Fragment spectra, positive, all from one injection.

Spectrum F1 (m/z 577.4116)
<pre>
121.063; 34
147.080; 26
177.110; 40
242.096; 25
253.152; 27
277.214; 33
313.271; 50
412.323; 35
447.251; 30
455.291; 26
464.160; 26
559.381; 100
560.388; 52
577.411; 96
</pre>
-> Tentative composition C30H58NO9+. What was isolated is the M+1 isotope of that ion. Retention time: 410 s.

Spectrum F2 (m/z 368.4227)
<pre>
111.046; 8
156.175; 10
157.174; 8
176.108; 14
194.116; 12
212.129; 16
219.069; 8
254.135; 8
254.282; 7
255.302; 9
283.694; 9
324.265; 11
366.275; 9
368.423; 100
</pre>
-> Tentative composition C25H54N+. Retention time: 535 s.

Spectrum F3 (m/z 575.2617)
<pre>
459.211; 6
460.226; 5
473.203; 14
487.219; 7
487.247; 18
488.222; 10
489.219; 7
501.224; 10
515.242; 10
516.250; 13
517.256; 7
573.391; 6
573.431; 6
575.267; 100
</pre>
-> Tentative composition C32H40NaO8+. Retention time: 657 s.
Assigned peaks: 459.211: C27H32NaO5+; 575.267: C32H40NaO8+ (precursor)

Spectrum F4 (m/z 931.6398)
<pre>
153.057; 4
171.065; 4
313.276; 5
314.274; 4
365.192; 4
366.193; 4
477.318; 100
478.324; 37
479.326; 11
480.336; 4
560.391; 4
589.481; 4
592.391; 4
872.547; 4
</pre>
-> Tentative composition C52H92NaO12+. Retention time: 672 s.
Assigned peaks: 313.276: C19H37O3+

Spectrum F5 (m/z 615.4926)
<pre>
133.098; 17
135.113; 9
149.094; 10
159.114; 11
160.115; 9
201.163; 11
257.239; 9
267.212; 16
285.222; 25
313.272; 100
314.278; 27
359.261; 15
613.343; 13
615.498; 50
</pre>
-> Tentative composition C39H67O5+. Retention time: 722 s.
Assigned peaks: 201.163: C15H21+; 267.212: C20H27+; 285.222: C20H29O+; 313.272: C19H37O3+; 359.261: C23H35O3+; 615.498: C39H67O5+ (precursor)

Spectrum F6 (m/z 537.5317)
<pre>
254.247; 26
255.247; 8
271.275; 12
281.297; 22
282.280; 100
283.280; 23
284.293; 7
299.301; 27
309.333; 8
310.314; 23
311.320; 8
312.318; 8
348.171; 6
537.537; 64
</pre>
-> [M+H]+ of C34H68N2O2; a weak lead is N-[2-(hexadecanoylamino)ethyl]hexadecanamide, CCCCCCCCCCCCCCCC(=O)NCCNC(=O)CCCCCCCCCCCCCCC or something close to it. Class: Fatty Acyls. Retention time: 770 s.
Assigned peaks: 254.247: C16H32NO+; 271.275: C16H35N2O+; 281.297: C18H37N2+; 282.280: C18H36NO+; 284.293: C18H38NO+; 310.314: C20H40NO+; 537.537: C34H69N2O2+ (precursor)
Ranked candidates for C34H68N2O2 [M+H]+: N-[2-(hexadecanoylamino)ethyl]hexadecanamide, CCCCCCCCCCCCCCCC(=O)NCCNC(=O)CCCCCCCCCCCCCCC: 0.54; CCCCCCCCCCCCCCCCCC(=O)NCCNC(=O)CCCCCCCCCCCCC (in silico): 0.04; something else: 0.42

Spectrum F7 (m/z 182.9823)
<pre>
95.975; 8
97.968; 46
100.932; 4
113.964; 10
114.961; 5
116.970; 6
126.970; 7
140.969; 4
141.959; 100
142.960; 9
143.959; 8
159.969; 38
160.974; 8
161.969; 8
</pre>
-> Likely inorganic or metal-containing ion. Retention time: 895 s.

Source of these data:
Species: Cyanobacteria
Instrument: maXis
Preparation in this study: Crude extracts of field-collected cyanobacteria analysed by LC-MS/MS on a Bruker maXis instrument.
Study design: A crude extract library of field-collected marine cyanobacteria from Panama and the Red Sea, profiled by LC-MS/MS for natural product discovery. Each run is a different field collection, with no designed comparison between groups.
Method: maXis LC-MS/MS
Material: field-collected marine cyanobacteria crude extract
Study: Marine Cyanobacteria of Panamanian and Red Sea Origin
Keywords: cyanobacteria
Accession: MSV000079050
